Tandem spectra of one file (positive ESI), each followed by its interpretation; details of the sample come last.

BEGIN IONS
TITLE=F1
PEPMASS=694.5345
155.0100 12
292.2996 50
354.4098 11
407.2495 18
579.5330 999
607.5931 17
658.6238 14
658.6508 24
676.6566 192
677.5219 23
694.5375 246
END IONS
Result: Best ion formula, uncertain: C37H77NO8P+. Another ion of the same compound would help confirm this. RT 8.6 min.

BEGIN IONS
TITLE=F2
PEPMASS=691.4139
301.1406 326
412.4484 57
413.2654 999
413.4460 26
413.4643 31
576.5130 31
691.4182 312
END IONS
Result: Best ion formula, uncertain: C40H60NaO8+. This scan alone may not settle the call. RT 9.1 min.
Peak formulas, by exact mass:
- 301.1406 = C16H22NaO4+
- 413.2654 = C24H38NaO4+
- 691.4182 = C40H60NaO8+ (precursor)

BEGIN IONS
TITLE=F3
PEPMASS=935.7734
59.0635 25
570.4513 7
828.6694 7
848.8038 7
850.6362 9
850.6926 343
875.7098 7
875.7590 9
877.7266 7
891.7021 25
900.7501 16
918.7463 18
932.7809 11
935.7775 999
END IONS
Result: Best ion formula, uncertain: C59H103N2O6+. Another ion of the same compound would help confirm this. RT 9.9 min.
Peak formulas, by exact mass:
- 850.6926 = C54H92NO6+ (C5H11N lost)
- 900.7501 = C59H98NO5+ (H2O + NH3 lost)
- 935.7775 = C59H103N2O6+ (precursor)

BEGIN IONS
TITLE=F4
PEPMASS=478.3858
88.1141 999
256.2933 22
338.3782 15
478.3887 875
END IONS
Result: Best ion formula, uncertain: C29H52NO4+. This scan alone may not settle the call. RT 9.0 min.

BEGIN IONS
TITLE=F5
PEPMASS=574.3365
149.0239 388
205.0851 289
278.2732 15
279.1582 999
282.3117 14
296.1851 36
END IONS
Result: Best ion formula, uncertain: C32H48NO8+. Another ion of the same compound would help confirm this. RT 9.2 min.
Peak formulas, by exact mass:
- 149.0239 = C8H5O3+
- 205.0851 = C12H13O3+
- 279.1582 = C16H23O4+

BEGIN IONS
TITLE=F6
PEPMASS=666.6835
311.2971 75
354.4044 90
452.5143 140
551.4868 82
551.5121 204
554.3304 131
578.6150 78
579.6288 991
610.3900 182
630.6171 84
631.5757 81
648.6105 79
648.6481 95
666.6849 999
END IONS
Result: Likely inorganic or metal-containing ion. This scan alone may not settle the call. RT 9.0 min.

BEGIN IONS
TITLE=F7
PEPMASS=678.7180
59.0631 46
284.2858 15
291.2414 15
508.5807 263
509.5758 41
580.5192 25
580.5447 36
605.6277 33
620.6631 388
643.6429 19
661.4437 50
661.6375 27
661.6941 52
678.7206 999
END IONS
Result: Likely inorganic or metal-containing ion. RT 10.0 min.

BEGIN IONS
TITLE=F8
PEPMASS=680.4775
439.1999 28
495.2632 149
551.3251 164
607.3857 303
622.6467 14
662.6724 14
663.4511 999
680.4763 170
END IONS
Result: Tentatively Tris(2,4-di-tert-butylphenyl)phosphate, CC(C)(C)c1ccc(OP(=O)(Oc2ccc(C(C)(C)C)cc2C(C)(C)C)Oc2ccc(C(C)(C)C)cc2C(C)(C)C)c(C(C)(C)C)c1 (C42H63O4P, [M+NH4]+). Class: Organic phosphoric acids and derivatives. RT 8.8 min.
Candidates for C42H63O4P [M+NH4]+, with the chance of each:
- Tris(2,4-di-tert-butylphenyl)phosphate, CC(C)(C)c1ccc(OP(=O)(Oc2ccc(C(C)(C)C)cc2C(C)(C)C)Oc2ccc(C(C)(C)C)cc2C(C)(C)C)c(C(C)(C)C)c1, p=0.61
- tris(3,5-ditert-butylphenyl) phosphate, CC(C)(C)c1cc(OP(=O)(Oc2cc(C(C)(C)C)cc(C(C)(C)C)c2)Oc2cc(C(C)(C)C)cc(C(C)(C)C)c2)cc(C(C)(C)C)c1, p=0.04
- other, p=0.35
Peak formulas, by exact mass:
- 495.2632 = C30H40O4P+ (C12H27N lost)
- 551.3251 = C34H48O4P+ (C8H19N lost)
- 663.4511 = C42H64O4P+ (NH3 lost)
- 680.4763 = C42H67NO4P+ (precursor)

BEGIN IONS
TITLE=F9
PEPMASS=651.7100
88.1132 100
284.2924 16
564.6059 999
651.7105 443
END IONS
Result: Likely inorganic or metal-containing ion. This scan alone may not settle the call. RT 9.3 min.

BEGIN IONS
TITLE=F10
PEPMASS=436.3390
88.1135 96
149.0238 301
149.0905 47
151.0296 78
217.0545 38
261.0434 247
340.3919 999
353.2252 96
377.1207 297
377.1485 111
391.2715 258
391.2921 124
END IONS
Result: Best ion formula, uncertain: C26H46NO4+. This scan alone may not settle the call. RT 9.1 min.

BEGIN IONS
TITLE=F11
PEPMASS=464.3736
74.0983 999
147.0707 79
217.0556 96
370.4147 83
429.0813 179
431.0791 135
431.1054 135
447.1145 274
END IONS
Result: Best ion formula, uncertain: C28H50NO4+. This scan alone may not settle the call. RT 8.7 min.

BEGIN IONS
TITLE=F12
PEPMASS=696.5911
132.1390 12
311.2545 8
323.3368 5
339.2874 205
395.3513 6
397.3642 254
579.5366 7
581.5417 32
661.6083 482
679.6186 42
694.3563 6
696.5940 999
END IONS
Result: Best ion formula, uncertain: C45H78NO4+. This scan alone may not settle the call. RT 9.3 min.

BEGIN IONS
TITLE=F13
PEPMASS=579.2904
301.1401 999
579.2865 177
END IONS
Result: The ion is C32H44NaO8+. This scan alone may not settle the call. RT 8.6 min.
Peak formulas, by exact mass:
- 301.1401 = C16H22NaO4+
- 579.2865 = C32H44NaO8+ (precursor)

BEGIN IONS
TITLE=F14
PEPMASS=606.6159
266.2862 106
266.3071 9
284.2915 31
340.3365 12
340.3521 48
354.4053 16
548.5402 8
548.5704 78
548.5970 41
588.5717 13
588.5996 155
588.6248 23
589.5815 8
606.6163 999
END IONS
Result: Best ion formula, uncertain: C40H80NO2+. Another ion of the same compound would help confirm this. RT 8.6 min.

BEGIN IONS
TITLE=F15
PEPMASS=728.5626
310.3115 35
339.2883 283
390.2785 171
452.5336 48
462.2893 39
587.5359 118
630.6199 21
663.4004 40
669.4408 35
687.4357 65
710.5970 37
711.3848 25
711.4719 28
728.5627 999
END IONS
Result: Probably PE O-36:3, C41H78NO7P, as [M+H]+. RT 9.0 min.
Peak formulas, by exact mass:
- 310.3115 = C20H40NO+
- 339.2883 = C21H39O3+
- 728.5627 = C41H79NO7P+ (precursor)

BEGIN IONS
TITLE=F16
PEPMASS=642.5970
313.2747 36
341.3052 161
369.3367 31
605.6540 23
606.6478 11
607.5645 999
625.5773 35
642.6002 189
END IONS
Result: Best ion formula, uncertain: C39H80NO5+. RT 8.9 min.
Peak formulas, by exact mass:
- 341.3052 = C21H41O3+
- 607.5645 = C39H75O4+ (H2O + NH3 lost)
- 642.6002 = C39H80NO5+ (precursor)

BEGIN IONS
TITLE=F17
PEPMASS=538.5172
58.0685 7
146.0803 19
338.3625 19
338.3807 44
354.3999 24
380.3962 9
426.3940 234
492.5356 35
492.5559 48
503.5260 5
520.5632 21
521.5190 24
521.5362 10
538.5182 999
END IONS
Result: Tentative formulas, best first: C34H68NO3+ (45% of fragment height). The first would be C34H67NO3 as [M+H]+. Assuming C34H68NO3+: assigned ions: 426.3940 C26H52NO3+, 338.3807 C23H48N+, 146.0803 C6H12NO3+. RT 8.7 min.

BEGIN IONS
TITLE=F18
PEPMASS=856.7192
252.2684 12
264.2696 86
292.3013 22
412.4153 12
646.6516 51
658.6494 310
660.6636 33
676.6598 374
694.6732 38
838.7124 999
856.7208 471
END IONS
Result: A weak lead: HexCer 44:1;O3, C50H97NO9, [M+H]+. RT 8.7 min.
Peak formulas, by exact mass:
- 264.2696 = C18H34N+
- 646.6516 = C43H84NO2+
- 658.6494 = C44H84NO2+ (C6H14O7 lost)
- 676.6598 = C44H86NO3+ (C6H12O6 lost)
- 838.7124 = C50H96NO8+ (H2O lost)
- 856.7208 = C50H98NO9+ (precursor)

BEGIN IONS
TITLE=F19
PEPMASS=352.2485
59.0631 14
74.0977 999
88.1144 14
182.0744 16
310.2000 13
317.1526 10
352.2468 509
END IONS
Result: Best ion formula, uncertain: C20H34NO4+. RT 9.4 min.
Peak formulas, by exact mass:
- 74.0977 = C4H12N+
- 352.2468 = C20H34NO4+ (precursor)

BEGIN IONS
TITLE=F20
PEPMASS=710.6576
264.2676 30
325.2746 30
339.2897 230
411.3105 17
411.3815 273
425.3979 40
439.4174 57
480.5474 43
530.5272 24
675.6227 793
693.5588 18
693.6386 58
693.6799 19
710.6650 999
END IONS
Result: The ion is C44H88NO5+. RT 9.5 min.

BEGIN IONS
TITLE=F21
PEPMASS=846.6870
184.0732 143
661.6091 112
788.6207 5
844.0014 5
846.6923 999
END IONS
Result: C48H97NO8P+; most likely C48H96NO8P as [M+H]+. No structure assigned. Class: Glycerophospholipids. RT 8.8 min.
Peak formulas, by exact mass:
- 184.0732 = C5H15NO4P+
- 661.6091 = C43H81O4+ (C5H16NO4P lost)
- 846.6923 = C48H97NO8P+ (precursor)

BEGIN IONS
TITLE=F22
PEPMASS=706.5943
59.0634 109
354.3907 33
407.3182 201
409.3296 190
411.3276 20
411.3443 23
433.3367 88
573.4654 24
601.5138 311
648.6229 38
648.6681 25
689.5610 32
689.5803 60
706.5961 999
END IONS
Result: Best ion formula, uncertain: C43H80NO6+. This scan alone may not settle the call. RT 8.6 min.

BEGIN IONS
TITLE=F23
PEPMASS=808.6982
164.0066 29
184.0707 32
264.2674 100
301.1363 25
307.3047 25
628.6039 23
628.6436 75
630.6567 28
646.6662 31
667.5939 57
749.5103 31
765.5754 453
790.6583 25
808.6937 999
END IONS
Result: Best ion formula, uncertain: C49H94NO7+. RT 8.6 min.

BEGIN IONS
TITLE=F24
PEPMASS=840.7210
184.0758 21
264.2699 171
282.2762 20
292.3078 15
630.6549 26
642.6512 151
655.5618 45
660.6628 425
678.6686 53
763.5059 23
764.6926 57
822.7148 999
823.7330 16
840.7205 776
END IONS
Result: Neutral losses: H2O to 822.7148, C6H12O6 to 660.6628. RT 8.8 min.

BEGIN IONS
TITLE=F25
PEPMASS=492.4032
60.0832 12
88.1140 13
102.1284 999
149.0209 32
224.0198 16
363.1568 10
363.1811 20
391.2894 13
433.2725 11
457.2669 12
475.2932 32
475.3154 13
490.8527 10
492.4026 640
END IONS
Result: Best ion formula, uncertain: C30H54NO4+. This scan alone may not settle the call. RT 9.2 min.
Peak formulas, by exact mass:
- 102.1284 = C6H16N+
- 492.4026 = C30H54NO4+ (precursor)

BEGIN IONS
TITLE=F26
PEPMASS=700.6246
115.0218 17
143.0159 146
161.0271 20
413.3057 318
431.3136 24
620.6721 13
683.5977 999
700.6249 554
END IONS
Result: [M+NH4]+ of C42H82O4S; a weak lead is octadecyl 3-(3-octadecoxy-3-oxopropyl)sulfanylpropanoate, CCCCCCCCCCCCCCCCCCOC(=O)CCSCCC(=O)OCCCCCCCCCCCCCCCCCC or something close to it. RT 9.9 min.
Candidates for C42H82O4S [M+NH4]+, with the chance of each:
- octadecyl 3-(3-octadecoxy-3-oxopropyl)sulfanylpropanoate, CCCCCCCCCCCCCCCCCCOC(=O)CCSCCC(=O)OCCCCCCCCCCCCCCCCCC, p=0.52
- CC(C)CCCCCCCCCCCCCCCOC(=O)CCSCCC(=O)OCCCCCCCCCCCCCCCC(C)C, p=0.11
- other, p=0.37
Peak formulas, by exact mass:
- 143.0159 = C6H7O2S+
- 683.5977 = C42H83O4S+ (NH3 lost)
- 700.6249 = C42H86NO4S+ (precursor)

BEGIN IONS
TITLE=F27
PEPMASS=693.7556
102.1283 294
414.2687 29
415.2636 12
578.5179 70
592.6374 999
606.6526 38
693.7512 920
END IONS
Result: Likely inorganic or metal-containing ion. RT 9.6 min.

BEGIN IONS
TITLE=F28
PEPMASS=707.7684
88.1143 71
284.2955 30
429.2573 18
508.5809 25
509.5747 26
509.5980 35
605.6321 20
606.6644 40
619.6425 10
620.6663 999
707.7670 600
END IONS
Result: Tentative formulas, best first: C47H99N2O+ (67% of fragment height). RT 10.0 min.

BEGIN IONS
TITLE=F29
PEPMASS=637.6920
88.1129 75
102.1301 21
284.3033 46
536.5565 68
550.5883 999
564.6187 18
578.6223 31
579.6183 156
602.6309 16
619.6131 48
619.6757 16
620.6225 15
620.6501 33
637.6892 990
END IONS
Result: Likely inorganic or metal-containing ion. RT 9.1 min.

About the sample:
Organism: Mus musculus
Treatment: high-fat diet
Material: dorsal root ganglia
Strain: C57BL/6
Time: 16 weeks of age
Dataset: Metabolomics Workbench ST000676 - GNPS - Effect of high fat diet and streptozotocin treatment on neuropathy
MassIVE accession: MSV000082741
